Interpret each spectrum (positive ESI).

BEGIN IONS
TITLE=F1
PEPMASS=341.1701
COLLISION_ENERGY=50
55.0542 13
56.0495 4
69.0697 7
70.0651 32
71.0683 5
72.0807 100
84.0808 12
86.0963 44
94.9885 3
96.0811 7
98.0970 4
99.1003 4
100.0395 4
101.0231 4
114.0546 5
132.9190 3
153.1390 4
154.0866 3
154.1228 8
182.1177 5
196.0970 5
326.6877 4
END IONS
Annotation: Peaks explained: 154.1228 C9H16NO+, 86.0963 C5H12N+, 84.0808 C5H10N+, 72.0807 C4H10N+, 70.0651 C4H8N+, 55.0542 C4H7+. Tentative composition C16H25N2O6+. Confidence 0.70. Observed at 1.6 min.

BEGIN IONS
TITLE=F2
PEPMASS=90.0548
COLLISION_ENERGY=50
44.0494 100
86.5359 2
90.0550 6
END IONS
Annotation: Neutral losses: CH2O2 to 44.0494. Tentatively Alanine, CC(N)C(=O)O (C3H7NO2, [M+H]+). Class: Carboxylic acids and derivatives. This scan alone may not settle the call. Confidence 0.53. Observed at 1.6 min.
Possible structures for C3H7NO2 [M+H]+ (probability): Alanine, CC(N)C(=O)O 53% | Sarcosine, CNCC(=O)O 13% | something else 34%

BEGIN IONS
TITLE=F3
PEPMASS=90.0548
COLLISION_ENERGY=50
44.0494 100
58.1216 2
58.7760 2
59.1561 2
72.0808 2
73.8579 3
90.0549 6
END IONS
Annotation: Neutral losses: CH2O2 to 44.0494. Tentatively Alanine, CC(N)C(=O)O (C3H7NO2, [M+H]+). Class: Carboxylic acids and derivatives. Confidence 0.51. Observed at 1.5 min.
Possible structures for C3H7NO2 [M+H]+ (probability): Alanine, CC(N)C(=O)O 51% | Sarcosine, CNCC(=O)O 13% | something else 36%

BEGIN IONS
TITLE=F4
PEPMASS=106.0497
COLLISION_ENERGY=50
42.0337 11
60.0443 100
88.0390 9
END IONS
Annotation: Neutral losses: CH2O2 to 60.0443, CH2O2 + H2O to 42.0337. Fragments: 88.0390 C3H6NO2+, 60.0443 C2H6NO+, 42.0337 C2H4N+. Tentatively SERINE, NC(CO)C(=O)O or a related isomer (C3H7NO3, [M+H]+). Class: Carboxylic acids and derivatives. Confidence 0.53. Observed at 1.6 min.
Possible structures for C3H7NO3 [M+H]+ (probability): SERINE, NC(CO)C(=O)O 42% | something else 58%

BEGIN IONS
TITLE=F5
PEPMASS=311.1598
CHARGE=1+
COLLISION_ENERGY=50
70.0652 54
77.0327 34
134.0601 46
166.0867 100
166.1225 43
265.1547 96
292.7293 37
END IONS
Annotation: Neutral losses: CH2O2 to 265.1547. Main product ions: 265.1547 C14H21N2O3+, 166.0867 C9H12NO2+, 134.0601 C8H8NO+, 70.0652 C4H8N+. Tentative composition C15H23N2O5+. Confidence 0.86. Observed at 1.6 min.

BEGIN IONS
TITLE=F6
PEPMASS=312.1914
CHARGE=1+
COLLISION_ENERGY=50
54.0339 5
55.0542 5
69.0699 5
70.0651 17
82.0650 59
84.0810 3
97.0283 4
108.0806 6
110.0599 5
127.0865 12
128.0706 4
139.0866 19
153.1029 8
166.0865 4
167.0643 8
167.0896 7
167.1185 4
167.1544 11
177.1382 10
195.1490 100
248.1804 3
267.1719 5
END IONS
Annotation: Fragment formulas: 195.1490 C11H19N2O+, 167.1544 C10H19N2+, 139.0866 C7H11N2O+, 127.0865 C6H11N2O+, 82.0650 C5H8N+, 70.0651 C4H8N+. Tentative composition C15H26N3O4+. Confidence 0.53. Observed at 1.5 min.

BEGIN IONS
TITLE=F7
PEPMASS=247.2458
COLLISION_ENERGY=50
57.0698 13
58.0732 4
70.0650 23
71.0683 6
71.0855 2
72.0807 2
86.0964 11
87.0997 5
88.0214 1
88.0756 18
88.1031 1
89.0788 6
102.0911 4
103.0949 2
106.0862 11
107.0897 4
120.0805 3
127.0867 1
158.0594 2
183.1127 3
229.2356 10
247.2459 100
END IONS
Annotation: Neutral losses: H2O to 229.2356. Composition C14H32NO2+; not identified further. What was isolated is the M+1 isotope of that ion. Confidence 0.98. Observed at 1.6 min.

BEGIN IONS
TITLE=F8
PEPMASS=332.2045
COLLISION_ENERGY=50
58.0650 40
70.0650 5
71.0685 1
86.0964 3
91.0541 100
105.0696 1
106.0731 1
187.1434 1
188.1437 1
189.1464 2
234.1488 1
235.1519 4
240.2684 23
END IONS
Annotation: Composition C19H27N2O3+; not identified further. Class: Carboxylic acids and derivatives. What was isolated is the M+1 isotope of that ion. Confidence 0.92. The spectrum may be mixed. Observed at 1.6 min.

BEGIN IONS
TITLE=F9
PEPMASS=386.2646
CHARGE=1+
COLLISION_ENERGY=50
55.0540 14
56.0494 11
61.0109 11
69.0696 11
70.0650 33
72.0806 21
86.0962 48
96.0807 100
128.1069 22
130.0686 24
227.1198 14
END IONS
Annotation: Tentative composition C19H36N3O5+. Confidence 0.58. Observed at 1.6 min.

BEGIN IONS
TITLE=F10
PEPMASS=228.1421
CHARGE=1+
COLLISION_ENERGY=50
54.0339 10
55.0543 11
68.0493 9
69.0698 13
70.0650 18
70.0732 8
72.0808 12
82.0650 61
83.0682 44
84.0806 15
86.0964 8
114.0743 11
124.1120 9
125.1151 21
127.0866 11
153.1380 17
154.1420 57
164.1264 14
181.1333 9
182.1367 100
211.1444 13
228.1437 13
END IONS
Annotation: Neutral losses: CH2O2 to 182.1367, CH2O2 + H2O to 164.1264, C2H2O3 to 154.1420. Composition C11H19N2O3+; not identified further. What was isolated is the M+1 isotope of that ion. Observed at 1.6 min.

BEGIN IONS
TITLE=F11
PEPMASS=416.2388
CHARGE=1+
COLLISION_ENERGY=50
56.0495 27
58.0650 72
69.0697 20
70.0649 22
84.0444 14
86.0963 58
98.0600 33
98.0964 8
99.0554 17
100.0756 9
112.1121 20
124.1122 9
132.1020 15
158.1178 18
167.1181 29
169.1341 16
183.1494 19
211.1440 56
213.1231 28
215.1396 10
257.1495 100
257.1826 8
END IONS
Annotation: Assigned ions: 257.1495 C12H21N2O4+, 211.1440 C11H19N2O2+, 86.0963 C5H12N+, 58.0650 C3H8N+. Tentative composition C19H34N3O7+. Confidence 0.55. Observed at 1.7 min.

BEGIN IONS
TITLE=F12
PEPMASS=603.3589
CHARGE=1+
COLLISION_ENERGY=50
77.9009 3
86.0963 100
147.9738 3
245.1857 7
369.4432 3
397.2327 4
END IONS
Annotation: Ranked ion formulas (unconfirmed): C28H51N4O10+, score 0.75. Under C28H51N4O10+: fragment formulas: 245.1857 C12H25N2O3+, 86.0963 C5H12N+. Observed at 1.6 min.

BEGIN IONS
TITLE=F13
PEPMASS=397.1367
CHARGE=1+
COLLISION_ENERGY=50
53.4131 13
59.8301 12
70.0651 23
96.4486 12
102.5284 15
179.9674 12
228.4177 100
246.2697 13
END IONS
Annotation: Tentative composition C16H26KN2O7+. This ion alone may not settle the call. Much of the strong signal is not assigned to this ion. Observed at 1.6 min.

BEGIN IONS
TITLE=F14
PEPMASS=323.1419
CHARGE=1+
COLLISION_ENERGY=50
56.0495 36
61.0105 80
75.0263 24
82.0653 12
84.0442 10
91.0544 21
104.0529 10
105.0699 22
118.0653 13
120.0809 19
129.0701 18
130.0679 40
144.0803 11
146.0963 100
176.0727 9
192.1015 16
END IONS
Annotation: Fragments: 146.0963 C10H12N+, 130.0679 C6H12NS+, 61.0105 C2H5S+, 56.0495 C3H6N+. Likely formula C16H22N2O3S ([M+H]+, ion C16H23N2O3S+). Class: Carboxylic acids and derivatives. Confidence 0.77. Observed at 1.6 min.

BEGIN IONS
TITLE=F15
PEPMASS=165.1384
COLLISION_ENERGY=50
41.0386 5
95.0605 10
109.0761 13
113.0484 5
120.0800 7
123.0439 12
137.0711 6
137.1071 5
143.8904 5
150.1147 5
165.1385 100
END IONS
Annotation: Neutral losses: C2H4 to 137.1071, C2H7N to 120.0800, C4H8 to 109.0761. Assigned ions: 109.0761 C6H9N2+, 95.0605 C5H7N2+. Tentative composition C10H17N2+. Confidence 0.87. Observed at 1.6 min.
Possible structures for C10H16N2 [M+H]+ (probability): CCc1nc2n(c1C)CCCC2 11% | something else 89%

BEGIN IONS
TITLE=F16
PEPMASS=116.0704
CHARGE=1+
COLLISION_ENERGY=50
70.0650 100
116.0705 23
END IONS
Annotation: Neutral losses: CH2O2 to 70.0650. Likely formula C5H9NO2 ([M+H]+, ion C5H10NO2+). Class: Carboxylic acids and derivatives. This scan alone may not settle the call. Confidence 0.78. Observed at 1.6 min.
Possible structures for C5H9NO2 [M+H]+ (probability): Proline, O=C(O)C1CCCN1 33% | something else 67%

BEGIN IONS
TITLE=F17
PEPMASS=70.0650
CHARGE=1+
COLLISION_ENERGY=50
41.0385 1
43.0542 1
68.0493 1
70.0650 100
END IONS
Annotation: Neutral losses: HCN to 43.0542. Peaks explained: 43.0542 C3H7+, 41.0385 C3H5+. Composition C4H8N+; not identified further. Confidence 0.99. Observed at 1.6 min.

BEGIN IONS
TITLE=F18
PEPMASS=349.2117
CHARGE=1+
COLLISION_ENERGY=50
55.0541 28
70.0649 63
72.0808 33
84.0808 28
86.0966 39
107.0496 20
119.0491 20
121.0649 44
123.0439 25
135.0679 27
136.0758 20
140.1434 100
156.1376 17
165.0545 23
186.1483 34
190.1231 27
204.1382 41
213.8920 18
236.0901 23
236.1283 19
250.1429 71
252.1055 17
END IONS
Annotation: Peaks explained: 250.1429 C14H20NO3+, 204.1382 C13H18NO+, 140.1434 C9H18N+, 121.0649 C8H9O+, 86.0966 C5H12N+, 70.0649 C4H8N+. Likely formula C19H28N2O4 ([M+H]+, ion C19H29N2O4+). Class: Carboxylic acids and derivatives. Confidence 0.84. Observed at 1.6 min.

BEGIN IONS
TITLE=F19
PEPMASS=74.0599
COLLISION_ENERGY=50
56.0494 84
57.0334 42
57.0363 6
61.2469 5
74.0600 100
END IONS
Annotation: Neutral losses: NH3 to 57.0334, H2O to 56.0494. Fragment formulas: 57.0334 C3H5O+, 56.0494 C3H6N+. Composition C3H8NO+; not identified further. Confidence 1.00. Observed at 1.6 min.
Possible structures for C3H7NO [M+H]+ (probability): 2-aminoprop-2-en-1-ol, C=C(N)CO 28% | Propanamide, CCC(N)=O 13% | Aminoacetone, CC(=O)CN 10% | N-Methylacetamide, CNC(C)=O 10% | 3-aminoprop-2-en-1-ol, NC=CCO 7% | something else 32%

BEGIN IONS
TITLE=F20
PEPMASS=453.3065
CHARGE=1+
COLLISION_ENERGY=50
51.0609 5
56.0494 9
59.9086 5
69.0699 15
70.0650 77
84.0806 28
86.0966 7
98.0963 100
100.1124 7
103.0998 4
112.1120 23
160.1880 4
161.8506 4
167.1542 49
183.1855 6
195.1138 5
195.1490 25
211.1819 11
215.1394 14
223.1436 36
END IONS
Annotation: Main product ions: 223.1436 C12H19N2O2+, 167.1542 C10H19N2+, 98.0963 C6H12N+, 70.0650 C4H8N+. Tentative composition C23H41N4O5+. Confidence 0.69. Observed at 1.6 min.

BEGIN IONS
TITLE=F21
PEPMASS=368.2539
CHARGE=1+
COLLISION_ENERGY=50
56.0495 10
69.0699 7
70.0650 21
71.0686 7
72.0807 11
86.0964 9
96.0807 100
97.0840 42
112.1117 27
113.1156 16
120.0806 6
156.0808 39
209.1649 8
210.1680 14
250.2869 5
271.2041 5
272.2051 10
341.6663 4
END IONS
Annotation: Likely formula C19H33N3O4 ([M+H]+, ion C19H34N3O4+). Class: Carboxylic acids and derivatives. This scan alone may not settle the call. Confidence 0.86. Observed at 1.6 min.

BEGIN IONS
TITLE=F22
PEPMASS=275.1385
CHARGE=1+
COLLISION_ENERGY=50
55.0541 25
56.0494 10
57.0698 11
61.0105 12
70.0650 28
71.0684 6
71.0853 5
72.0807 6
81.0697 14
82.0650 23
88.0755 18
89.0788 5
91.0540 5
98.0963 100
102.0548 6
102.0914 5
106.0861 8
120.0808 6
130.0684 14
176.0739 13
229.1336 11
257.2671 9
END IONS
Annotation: Likely formula C15H18N2O3 ([M+H]+, ion C15H19N2O3+). This scan alone may not settle the call. Confidence 0.91. The spectrum may be mixed. Observed at 1.6 min.

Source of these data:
Species: Escherichia coli
MS platform: Thermo Orbitrap Exploris 240
Run details: material: culture supernatant; strain: clinical isolate; time: 4 h; treatment: untreated growth control
Study: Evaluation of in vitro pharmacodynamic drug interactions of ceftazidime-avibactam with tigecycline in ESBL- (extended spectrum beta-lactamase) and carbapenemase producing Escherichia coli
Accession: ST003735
